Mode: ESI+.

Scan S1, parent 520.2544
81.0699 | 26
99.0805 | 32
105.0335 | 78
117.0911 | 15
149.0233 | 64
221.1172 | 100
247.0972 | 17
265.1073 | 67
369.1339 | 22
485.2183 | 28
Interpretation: Tentative composition C27H38NO9+. Another ion of the same compound would help confirm this. (p = 0.74). It comes off at 4.2 min.
Assigned peaks: 485.2183: C27H33O8+ loss of H2O + NH3; 265.1073: C14H17O5+; 247.0972: C14H15O4+; 221.1172: C13H17O3+; 149.0233: C8H5O3+; 117.0911: C6H13O2+; 105.0335: C7H5O+; 99.0805: C6H11O+; 81.0699: C6H9+

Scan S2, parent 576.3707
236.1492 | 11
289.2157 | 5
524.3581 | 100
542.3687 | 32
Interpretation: Tentative formulas, best first: C27H55NNaO10+ (97% of fragment height). It comes off at 3.9 min.

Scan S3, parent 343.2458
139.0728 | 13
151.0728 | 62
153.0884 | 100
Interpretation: Tentative formulas, best first: C17H36NaO5+ (94% of fragment height). It comes off at 3.5 min.

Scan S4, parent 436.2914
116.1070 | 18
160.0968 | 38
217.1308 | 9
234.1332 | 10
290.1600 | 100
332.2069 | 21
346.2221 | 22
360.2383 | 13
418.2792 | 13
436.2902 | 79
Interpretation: Tentative composition C21H42NO8+. (p = 0.51). It comes off at 3.3 min.
Assigned peaks: 436.2902: C21H42NO8+ precursor; 418.2792: C21H40NO7+ loss of H2O; 360.2383: C18H34NO6+ loss of C3H8O2; 346.2221: C17H32NO6+ loss of C4H10O2; 332.2069: C16H30NO6+; 290.1600: C13H24NO6+; 234.1332: C10H20NO5+; 160.0968: C7H14NO3+; 116.1070: C6H14NO+

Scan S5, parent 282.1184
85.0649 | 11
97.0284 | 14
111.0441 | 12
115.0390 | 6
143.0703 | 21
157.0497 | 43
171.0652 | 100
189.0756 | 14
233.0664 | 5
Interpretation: Tentative composition C10H20NO8+. Another ion of the same compound would help confirm this. (p = 0.83). It comes off at 2.6 min.
Assigned peaks: 233.0664: C9H13O7+ loss of CH7NO; 189.0756: C8H13O5+ loss of C2H7NO3; 171.0652: C8H11O4+; 157.0497: C7H9O4+; 143.0703: C7H11O3+; 115.0390: C5H7O3+; 111.0441: C6H7O2+; 97.0284: C5H5O2+; 85.0649: C5H9O+

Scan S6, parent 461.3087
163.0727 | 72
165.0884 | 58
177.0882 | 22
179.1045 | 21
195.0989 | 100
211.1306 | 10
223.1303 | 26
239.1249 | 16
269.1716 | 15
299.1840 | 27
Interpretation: Ion C22H46NaO8+, likely [M+Na]+ of C22H46O8; structure open. Class: Organooxygen compounds. Another ion of the same compound would help confirm this. (p = 0.82). It comes off at 4.3 min.
Assigned peaks: 299.1840: C14H28NaO5+; 269.1716: C13H26NaO4+; 211.1306: C10H20NaO3+

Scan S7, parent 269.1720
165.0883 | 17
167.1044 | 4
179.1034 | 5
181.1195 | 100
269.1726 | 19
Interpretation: Unknown. It comes off at 4.3 min.

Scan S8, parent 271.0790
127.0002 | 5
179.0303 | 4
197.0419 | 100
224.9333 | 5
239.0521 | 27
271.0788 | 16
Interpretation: Neutral losses: CH4O to 239.0521. Tentative formulas, best first: C10H16NaO7+ (68% of fragment height); C16H15O2S+ (59% of fragment height). The first would be C10H16O7 as [M+Na]+. Under C10H16NaO7+: main product ions: 239.0521 C9H12NaO6+, 197.0419 C7H10NaO5+, 127.0002 C3H4NaO4+. It comes off at 2.3 min.

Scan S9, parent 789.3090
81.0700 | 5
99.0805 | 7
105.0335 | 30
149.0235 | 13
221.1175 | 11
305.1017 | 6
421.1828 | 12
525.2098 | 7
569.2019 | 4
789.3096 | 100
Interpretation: Fragments with one fitting formula: 99.0805 C6H11O+, 81.0700 C6H9+. It comes off at 4.6 min.

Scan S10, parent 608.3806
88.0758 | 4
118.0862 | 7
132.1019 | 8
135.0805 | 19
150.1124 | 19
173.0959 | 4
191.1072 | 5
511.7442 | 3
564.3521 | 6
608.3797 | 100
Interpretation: Tentative formulas, best first: C33H54NO9+ (85% of fragment height). Under C33H54NO9+: fragment formulas: 564.3521 C31H50NO8+, 191.1072 C12H15O2+, 173.0959 C12H13O+, 150.1124 C6H16NO3+, 135.0805 C9H11O+. It comes off at 3.8 min.

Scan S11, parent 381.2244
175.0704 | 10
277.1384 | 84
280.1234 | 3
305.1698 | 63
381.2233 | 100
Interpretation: Tentative formulas, best first: C18H38O4PS+ (79% of fragment height). It comes off at 3.6 min.

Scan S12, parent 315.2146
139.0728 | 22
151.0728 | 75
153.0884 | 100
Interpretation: No confident match or formula. It comes off at 3.0 min.

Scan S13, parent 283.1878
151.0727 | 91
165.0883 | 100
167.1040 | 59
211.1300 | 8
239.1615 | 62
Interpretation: Tentative formulas, best first: C14H28NaO4+ (92% of fragment height). It comes off at 4.0 min.

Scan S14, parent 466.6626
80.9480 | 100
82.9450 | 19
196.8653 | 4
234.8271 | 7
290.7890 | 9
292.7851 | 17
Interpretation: Likely inorganic or metal-containing ion. (p = 0.80). It comes off at 0.3 min.

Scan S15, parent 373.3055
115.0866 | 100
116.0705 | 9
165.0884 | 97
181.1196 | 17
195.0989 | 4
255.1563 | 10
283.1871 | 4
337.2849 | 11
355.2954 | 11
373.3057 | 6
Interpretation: Neutral losses: H2O to 355.2954, 2 H2O to 337.2849. Fragments with one fitting formula: 116.0705 C5H10NO2+, 115.0866 C5H11N2O+. It comes off at 4.1 min.

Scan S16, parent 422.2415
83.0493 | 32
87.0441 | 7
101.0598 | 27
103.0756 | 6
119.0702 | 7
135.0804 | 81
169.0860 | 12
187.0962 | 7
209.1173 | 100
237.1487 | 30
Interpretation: Fragments with one fitting formula: 119.0702 C5H11O3+, 103.0756 C5H11O2+, 101.0598 C5H9O2+, 87.0441 C4H7O2+, 83.0493 C5H7O+. It comes off at 3.9 min.

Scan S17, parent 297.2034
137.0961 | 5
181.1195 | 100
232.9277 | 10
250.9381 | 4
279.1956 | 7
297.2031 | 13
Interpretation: Tentative formulas, best first: C15H30NaO4+ (55% of fragment height). It comes off at 4.4 min.

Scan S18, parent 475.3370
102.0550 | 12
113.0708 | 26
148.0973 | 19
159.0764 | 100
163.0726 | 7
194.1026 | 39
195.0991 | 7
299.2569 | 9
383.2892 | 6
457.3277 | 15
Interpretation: Neutral losses: H2O to 457.3277. Fragments with one fitting formula: 159.0764 C6H11N2O3+, 148.0973 C6H14NO3+, 113.0708 C5H9N2O+, 102.0550 C4H8NO2+. It comes off at 4.7 min.

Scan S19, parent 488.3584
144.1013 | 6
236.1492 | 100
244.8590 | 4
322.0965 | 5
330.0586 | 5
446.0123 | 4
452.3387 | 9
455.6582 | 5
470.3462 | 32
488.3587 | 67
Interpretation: Tentative composition C26H50NO7+. It comes off at 4.3 min.
Assigned peaks: 488.3587: C26H50NO7+ precursor; 470.3462: C26H48NO6+ loss of H2O; 452.3387: C26H46NO5+ loss of 2 H2O; 236.1492: C10H22NO5+; 144.1013: C7H14NO2+

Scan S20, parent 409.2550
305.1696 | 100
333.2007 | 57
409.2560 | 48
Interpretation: Tentative formulas, best first: C18H37N2O8+ (81% of fragment height). It comes off at 4.3 min.

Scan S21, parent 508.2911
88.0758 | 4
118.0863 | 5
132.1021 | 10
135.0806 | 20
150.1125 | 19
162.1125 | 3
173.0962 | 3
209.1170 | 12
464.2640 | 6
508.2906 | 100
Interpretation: Tentative formulas, best first: C27H42NO8+ (85% of fragment height). Under C27H42NO8+: assigned ions: 464.2640 C25H38NO7+, 209.1170 C12H17O3+, 173.0962 C12H13O+, 162.1125 C7H16NO3+, 150.1125 C6H16NO3+, 135.0806 C9H11O+. It comes off at 3.0 min.

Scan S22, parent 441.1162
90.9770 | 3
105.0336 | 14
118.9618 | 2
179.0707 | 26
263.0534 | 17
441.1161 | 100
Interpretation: Tentative composition C21H22NaO9+. (p = 0.84). It comes off at 3.5 min.
Assigned peaks: 441.1161: C21H22NaO9+ precursor; 263.0534: C11H12NaO6+; 179.0707: C10H11O3+; 105.0336: C7H5O+

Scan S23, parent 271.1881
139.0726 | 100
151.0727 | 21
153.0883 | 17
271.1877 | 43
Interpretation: No annotation. It comes off at 2.9 min.

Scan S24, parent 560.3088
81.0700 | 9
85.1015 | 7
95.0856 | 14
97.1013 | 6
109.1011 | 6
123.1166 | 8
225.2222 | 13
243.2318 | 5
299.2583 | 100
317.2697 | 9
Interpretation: Fragments with one fitting formula: 123.1166 C9H15+, 109.1011 C8H13+, 97.1013 C7H13+, 95.0856 C7H11+, 85.1015 C6H13+, 81.0700 C6H9+. Tentative formulas, best first: C27H46NO11+ (92% of fragment height). It comes off at 4.6 min.

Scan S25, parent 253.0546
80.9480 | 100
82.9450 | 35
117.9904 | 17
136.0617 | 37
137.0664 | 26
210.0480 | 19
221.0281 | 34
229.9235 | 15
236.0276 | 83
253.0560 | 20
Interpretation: Neutral losses: NH3 to 236.0276, CH4O to 221.0281, HNCO to 210.0480. It comes off at 0.4 min.

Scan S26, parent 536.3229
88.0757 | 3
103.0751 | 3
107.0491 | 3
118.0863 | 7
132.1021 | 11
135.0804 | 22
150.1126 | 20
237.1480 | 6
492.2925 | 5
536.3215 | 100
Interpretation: Tentative formulas, best first: C29H46NO8+ (82% of fragment height). Under C29H46NO8+: assigned ions: 237.1480 C14H21O3+, 150.1126 C6H16NO3+, 135.0804 C9H11O+, 107.0491 C7H7O+, 103.0751 C5H11O2+. It comes off at 3.4 min.

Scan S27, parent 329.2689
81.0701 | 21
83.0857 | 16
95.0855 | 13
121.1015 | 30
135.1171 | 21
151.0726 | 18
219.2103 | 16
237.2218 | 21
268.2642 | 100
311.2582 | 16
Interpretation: The ion is C19H37O4+. (p = 1.00). It comes off at 4.5 min.
Assigned peaks: 311.2582: C19H35O3+ loss of H2O; 237.2218: C16H29O+ loss of C3H8O3; 219.2103: C16H27+; 135.1171: C10H15+; 121.1015: C9H13+; 95.0855: C7H11+; 83.0857: C6H11+; 81.0701: C6H9+

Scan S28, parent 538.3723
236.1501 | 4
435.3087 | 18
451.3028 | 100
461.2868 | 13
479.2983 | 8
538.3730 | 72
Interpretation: Tentative formulas, best first: C28H53NNaO7+ (86% of fragment height). It comes off at 4.3 min.

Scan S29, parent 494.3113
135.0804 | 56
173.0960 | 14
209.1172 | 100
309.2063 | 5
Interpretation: [M+NH4]+ of C27H40O7, probably CCCCOCCOCC(O)COc1ccc(C(C)(C)c2ccc(OCC(O)CO)cc2)cc1. (p = 0.78). It comes off at 4.3 min.
Assigned peaks: 309.2063: C18H29O4+; 209.1172: C12H17O3+; 173.0960: C12H13O+; 135.0804: C9H11O+
Ranked candidates for C27H40O7 [M+NH4]+: CCCCOCCOCC(O)COc1ccc(C(C)(C)c2ccc(OCC(O)CO)cc2)cc1, p=0.78; other, p=0.22

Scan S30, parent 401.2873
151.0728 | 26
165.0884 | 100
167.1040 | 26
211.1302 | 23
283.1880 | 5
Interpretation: Tentative formulas, best first: C20H42NaO6+ (100% of fragment height). It comes off at 4.0 min.

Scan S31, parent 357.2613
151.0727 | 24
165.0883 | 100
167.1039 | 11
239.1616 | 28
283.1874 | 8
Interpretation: Unassigned. It comes off at 4.0 min.

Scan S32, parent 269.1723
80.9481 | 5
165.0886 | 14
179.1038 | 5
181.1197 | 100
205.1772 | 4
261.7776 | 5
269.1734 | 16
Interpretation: Not annotated. It comes off at 3.6 min.

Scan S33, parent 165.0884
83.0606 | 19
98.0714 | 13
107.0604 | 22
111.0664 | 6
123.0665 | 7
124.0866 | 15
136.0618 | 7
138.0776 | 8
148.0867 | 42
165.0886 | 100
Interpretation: Tentative composition C6H9N6+. It comes off at 4.4 min.

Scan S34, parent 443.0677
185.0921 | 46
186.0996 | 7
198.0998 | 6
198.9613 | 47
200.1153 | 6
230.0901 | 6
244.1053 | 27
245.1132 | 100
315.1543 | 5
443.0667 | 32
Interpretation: Tentative formulas, best first: C18H20ClN2O7S+ (86% of fragment height). It comes off at 2.0 min.

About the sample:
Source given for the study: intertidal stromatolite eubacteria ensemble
Mass spectrometer: Q Exactive
Preparation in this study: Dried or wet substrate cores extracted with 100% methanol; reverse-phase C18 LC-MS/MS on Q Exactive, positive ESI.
Run details: core depth: top; material: stromatolite substrate core; extract: methanol (100%); method: C18 reverse phase, positive ESI, Q Exactive
Title: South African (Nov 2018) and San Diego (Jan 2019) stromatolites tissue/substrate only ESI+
